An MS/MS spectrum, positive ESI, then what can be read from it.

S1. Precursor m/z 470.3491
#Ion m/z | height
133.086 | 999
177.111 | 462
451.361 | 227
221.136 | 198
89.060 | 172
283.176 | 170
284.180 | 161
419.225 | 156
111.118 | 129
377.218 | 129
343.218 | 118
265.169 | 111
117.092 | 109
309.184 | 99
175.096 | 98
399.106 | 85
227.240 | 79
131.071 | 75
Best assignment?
Small ions: 133.086 C6H13O3+, 131.071 C6H11O3+, 89.060 C4H9O2+. Elutes at 436 s.

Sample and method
Source: Homo sapiens
Mass spectrometer: maXis
Study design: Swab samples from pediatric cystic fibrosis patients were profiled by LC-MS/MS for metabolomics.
Method: maXis LC-MS/MS
Clinical group: pediatric cystic fibrosis
Data set: Pediatric CF samples
